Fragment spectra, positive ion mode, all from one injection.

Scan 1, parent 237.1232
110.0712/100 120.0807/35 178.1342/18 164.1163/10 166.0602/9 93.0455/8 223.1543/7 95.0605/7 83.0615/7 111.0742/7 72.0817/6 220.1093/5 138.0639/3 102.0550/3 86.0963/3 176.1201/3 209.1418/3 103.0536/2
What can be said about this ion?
Ion C12H17N2O3+, likely [M+H]+ of C12H16N2O3; structure open. Observed at 1.0 min.

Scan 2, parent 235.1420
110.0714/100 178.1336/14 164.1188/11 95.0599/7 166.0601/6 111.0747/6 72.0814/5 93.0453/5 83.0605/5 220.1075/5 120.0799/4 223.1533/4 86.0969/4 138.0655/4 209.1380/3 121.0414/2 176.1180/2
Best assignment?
By mass alone: 95.0599 C5H7N2+, 83.0605 C4H7N2+. Observed at 1.1 min.

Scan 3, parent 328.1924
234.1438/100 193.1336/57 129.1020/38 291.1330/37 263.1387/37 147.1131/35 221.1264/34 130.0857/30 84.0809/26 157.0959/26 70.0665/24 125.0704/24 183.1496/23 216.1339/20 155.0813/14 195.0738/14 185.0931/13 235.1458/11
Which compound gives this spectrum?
By mass alone: 84.0809 C5H10N+. Possible markers: 84.0809 (lysine or pipecolate immonium). Observed at 1.1 min.

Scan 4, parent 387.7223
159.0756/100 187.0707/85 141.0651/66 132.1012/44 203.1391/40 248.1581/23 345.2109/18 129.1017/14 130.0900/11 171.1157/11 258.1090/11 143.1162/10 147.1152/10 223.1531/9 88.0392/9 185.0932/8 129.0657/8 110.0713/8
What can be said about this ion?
By mass alone: 159.0756 C6H11N2O3+, 141.0651 C6H9N2O2+, 129.0657 C5H9N2O2+, 110.0713 C5H8N3+, 88.0392 C3H6NO2+. Observed at 1.3 min.

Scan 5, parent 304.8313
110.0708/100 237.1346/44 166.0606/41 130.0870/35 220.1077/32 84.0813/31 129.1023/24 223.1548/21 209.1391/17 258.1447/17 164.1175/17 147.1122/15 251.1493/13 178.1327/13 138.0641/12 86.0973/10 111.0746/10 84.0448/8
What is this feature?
By mass alone: 84.0813 C5H10N+, 84.0448 C4H6NO+. Possible markers: 84.0813 (lysine or pipecolate immonium). Observed at 1.4 min.

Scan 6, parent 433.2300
136.0743/100(C6H8N4+•) 184.1071/54(C8H14N3O2+) 140.0695/39 110.0707/34(C5H8N3+) 252.1065/32(C9H18NO7+) 212.1060/23(C14H14NO+) 195.0801/23(C14H11O+) 309.1287/22(C11H21N2O8+) 185.0904/18 132.1021/17(C6H14NO2+) 145.0952/16 414.2373/15 86.0966/14(C5H12N+) 167.0893/13 203.1393/12(C9H19N2O3+) 380.1665/12 137.0795/12 194.0925/12(C9H12N3O2+)
What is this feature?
Ion C18H33N4O8+, likely [M+H]+ of C18H32N4O8; structure open. This scan alone may not settle the call. Estimated probability 0.89. Observed at 1.4 min.
Candidates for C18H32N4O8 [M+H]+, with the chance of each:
- CC(C)C(NC(=O)C(NC(=O)C(CCC(=O)O)NC(=O)C(N)CO)C(C)C)C(=O)O (in silico) 0.15
- other 0.85

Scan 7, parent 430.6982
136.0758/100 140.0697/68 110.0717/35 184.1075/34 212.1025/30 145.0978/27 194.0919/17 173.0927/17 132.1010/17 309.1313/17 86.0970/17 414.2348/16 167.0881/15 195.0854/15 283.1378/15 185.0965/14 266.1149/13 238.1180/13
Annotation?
By mass alone: 136.0758 C8H10NO+, 86.0970 C5H12N+. Possible markers: 136.0758 (tyrosine immonium), 86.0970 (leucine or isoleucine immonium). Observed at 1.4 min.

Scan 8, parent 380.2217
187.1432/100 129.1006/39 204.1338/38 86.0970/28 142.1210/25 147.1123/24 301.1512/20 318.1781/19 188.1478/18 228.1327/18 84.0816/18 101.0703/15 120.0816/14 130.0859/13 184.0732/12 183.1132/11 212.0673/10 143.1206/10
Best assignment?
By mass alone: 147.1123 C6H15N2O2+, 130.0859 C6H12NO2+, 101.0703 C4H9N2O+. Observed at 1.5 min.

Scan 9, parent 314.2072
215.1383/100(C10H19N2O3+ (C5H9NO lost)) 229.1548/46(C11H21N2O3+ (C4H7NO lost)) 70.0671/30 157.0979/24(C7H13N2O2+) 169.1342/13(C9H17N2O+) 120.0792/10 216.1417/8 110.0720/8(C5H8N3+) 197.1256/8 98.0605/6(C5H8NO+) 158.0972/5(C11H12N+) 185.0929/5
Best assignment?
Best ion formula, uncertain: C15H28N3O4+. This ion alone may not settle the call. Estimated probability 0.88. Observed at 1.5 min.

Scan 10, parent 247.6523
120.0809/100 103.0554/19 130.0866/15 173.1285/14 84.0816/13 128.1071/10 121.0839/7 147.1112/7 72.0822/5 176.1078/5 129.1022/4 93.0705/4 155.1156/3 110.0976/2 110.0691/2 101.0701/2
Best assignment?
Unassigned. Observed at 1.6 min.

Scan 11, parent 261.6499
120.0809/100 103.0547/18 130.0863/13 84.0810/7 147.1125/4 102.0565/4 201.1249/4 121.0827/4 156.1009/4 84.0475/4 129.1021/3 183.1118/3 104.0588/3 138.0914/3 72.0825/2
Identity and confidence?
Unknown. Observed at 1.7 min.

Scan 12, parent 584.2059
325.0994/100 231.0429/38 147.0576/31(C5H11N2OS+) 454.1419/22(C15H28N5O7S2+) 437.1534/22 566.1939/17(C21H36N5O9S2+ (H2O lost)) 149.0733/17(C5H13N2OS+) 326.1024/17 177.0313/16 379.1076/14 293.0999/11 584.2098/10(C21H38N5O10S2+ precursor) 558.0157/10 303.1215/10 327.0949/8(C13H19N4O2S2+) 254.0616/8 181.0462/8 436.1278/8
What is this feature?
Best ion formula, uncertain: C21H38N5O10S2+. Estimated probability 0.52. Observed at 1.8 min.

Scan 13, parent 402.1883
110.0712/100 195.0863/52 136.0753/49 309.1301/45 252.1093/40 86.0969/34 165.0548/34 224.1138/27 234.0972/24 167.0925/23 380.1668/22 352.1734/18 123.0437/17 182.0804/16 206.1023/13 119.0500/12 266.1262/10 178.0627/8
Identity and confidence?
By mass alone: 167.0925 C7H11N4O+, 136.0753 C8H10NO+, 123.0437 C7H7O2+, 110.0712 C5H8N3+, 86.0969 C5H12N+. Possible markers: 136.0753 (tyrosine immonium), 110.0712 (histidine immonium), 86.0969 (leucine or isoleucine immonium). Observed at 1.8 min.

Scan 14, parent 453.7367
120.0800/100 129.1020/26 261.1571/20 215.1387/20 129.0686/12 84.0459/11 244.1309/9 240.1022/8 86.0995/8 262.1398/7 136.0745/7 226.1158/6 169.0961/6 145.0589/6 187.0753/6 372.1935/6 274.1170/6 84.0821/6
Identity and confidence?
Unknown. Observed at 1.9 min.

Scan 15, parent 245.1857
86.0970/100(C5H12N+) 85.0300/14 88.0229/13 69.0704/8(C5H9+) 84.0805/6(C5H10N+) 132.1001/6 130.0866/5(C6H12NO2+) 144.1013/4(C7H14NO2+) 201.1040/4 87.0986/4
What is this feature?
Tentatively Leucylleucine, CC(C)CC(N)C(=O)NC(CC(C)C)C(=O)O or a related isomer (C12H24N2O3, [M+H]+). Likely class: Carboxylic acids and derivatives. Estimated probability 0.65. Observed at 1.9 min.
Candidates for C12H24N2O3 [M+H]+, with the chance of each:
- Leucylleucine, CC(C)CC(N)C(=O)NC(CC(C)C)C(=O)O 0.11
- Isoleucylisoleucine, CCC(C)C(N)C(=O)NC(C(=O)O)C(C)CC 0.06
- H-Leu-Ile-OH, CCC(C)C(NC(=O)C(N)CC(C)C)C(=O)O 0.06
- H-Ile-Leu-OH, CCC(C)C(N)C(=O)NC(CC(C)C)C(=O)O 0.03
- other 0.74

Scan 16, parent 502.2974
502.2976/100(C21H40N7O7+ precursor) 175.1181/19(C6H15N4O2+) 187.1439/11(C9H19N2O2+) 187.1074/10(C8H15N2O3+) 271.1772/10 215.1023/9(C9H15N2O4+) 86.0969/7(C5H12N+) 158.0912/5 282.1799/5(C14H24N3O3+) 310.1829/5(C9H24N7O5+) 458.2695/5 288.2017/4(C12H26N5O3+) 197.0930/4 159.0719/4 302.1724/4 215.1374/4 372.2281/4 328.1880/3
Annotation?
Ion C21H40N7O7+, likely [M+H]+ of C21H39N7O7; structure open. Estimated probability 0.80. Observed at 2.1 min.

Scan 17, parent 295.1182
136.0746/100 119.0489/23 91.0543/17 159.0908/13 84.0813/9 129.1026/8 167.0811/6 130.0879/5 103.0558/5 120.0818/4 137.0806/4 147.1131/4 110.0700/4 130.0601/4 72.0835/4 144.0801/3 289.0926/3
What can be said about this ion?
By mass alone: 159.0908 C10H11N2+, 91.0543 C7H7+, 84.0813 C5H10N+. Possible markers: 91.0543 (benzyl or tropylium). Observed at 2.2 min.

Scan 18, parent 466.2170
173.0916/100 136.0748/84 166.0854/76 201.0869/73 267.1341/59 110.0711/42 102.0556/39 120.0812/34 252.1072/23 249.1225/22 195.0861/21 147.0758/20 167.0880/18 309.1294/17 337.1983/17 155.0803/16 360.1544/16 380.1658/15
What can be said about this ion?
By mass alone: 173.0916 C7H13N2O3+, 147.0758 C5H11N2O3+, 110.0711 C5H8N3+. Possible markers: 110.0711 (histidine immonium). Observed at 2.3 min.

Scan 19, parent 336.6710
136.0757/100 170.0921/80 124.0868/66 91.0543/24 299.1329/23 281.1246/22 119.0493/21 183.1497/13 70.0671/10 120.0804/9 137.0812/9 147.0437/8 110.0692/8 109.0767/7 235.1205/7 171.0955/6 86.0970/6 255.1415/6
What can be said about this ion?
By mass alone: 136.0757 C8H10NO+, 124.0868 C6H10N3+, 91.0543 C7H7+, 86.0970 C5H12N+. Possible markers: 136.0757 (tyrosine immonium), 91.0543 (benzyl or tropylium). Observed at 2.3 min.

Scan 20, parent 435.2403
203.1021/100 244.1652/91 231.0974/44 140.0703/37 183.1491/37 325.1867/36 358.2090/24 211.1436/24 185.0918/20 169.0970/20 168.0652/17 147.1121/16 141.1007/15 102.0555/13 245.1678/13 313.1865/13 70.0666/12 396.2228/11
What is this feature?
Likely magnesium adduct ion: MgC15H38N3O8Na+. Estimated probability 0.59. Observed at 2.3 min.

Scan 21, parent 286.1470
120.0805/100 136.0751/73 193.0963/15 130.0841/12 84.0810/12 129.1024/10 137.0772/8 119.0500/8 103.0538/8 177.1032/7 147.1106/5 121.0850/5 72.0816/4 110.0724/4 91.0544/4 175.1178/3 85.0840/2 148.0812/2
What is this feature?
Tentative formulas, best first: C14H24NO3S+ (49% of fragment height). The first would be C14H23NO3S as [M+H]+. Assuming C14H24NO3S+: assigned ions: 136.0751 C8H10NO+, 119.0500 C8H7O+, 103.0538 C8H7+, 84.0810 C5H10N+, 72.0816 C4H10N+. Observed at 2.3 min.

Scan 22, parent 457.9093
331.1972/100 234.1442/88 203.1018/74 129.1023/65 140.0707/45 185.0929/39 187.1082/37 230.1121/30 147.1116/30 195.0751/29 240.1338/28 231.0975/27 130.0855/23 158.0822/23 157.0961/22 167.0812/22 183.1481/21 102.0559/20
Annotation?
By mass alone: 167.0812 C8H11N2O2+, 140.0707 C7H10NO2+. Observed at 2.3 min.

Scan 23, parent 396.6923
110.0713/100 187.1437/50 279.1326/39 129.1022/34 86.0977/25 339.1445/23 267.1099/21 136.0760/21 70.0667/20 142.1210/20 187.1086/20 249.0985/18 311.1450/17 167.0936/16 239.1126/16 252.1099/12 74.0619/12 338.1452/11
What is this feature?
By mass alone: 136.0760 C8H10NO+, 110.0713 C5H8N3+. Possible markers: 136.0760 (tyrosine immonium), 110.0713 (histidine immonium). Observed at 2.3 min.

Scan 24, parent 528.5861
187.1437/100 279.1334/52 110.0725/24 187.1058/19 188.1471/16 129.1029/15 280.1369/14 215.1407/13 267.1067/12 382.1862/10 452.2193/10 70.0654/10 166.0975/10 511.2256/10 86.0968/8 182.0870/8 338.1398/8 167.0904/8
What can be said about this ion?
By mass alone: 166.0975 C8H12N3O+, 86.0968 C5H12N+, 70.0654 C4H8N+. Observed at 2.3 min.

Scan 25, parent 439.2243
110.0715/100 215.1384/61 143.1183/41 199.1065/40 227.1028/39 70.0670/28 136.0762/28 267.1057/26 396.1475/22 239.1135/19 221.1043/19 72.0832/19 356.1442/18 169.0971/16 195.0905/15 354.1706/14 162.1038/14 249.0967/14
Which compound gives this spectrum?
By mass alone: 169.0971 C8H13N2O2+, 143.1183 C7H15N2O+. Observed at 2.3 min.

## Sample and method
Organism: Mus musculus
Acquired on: impact
Study design: Untargeted LC-MS/MS metabolomics of a large set of mouse-derived samples arranged in 96-well plates, with solvent blanks, 50% methanol controls and standard mix QCs.
This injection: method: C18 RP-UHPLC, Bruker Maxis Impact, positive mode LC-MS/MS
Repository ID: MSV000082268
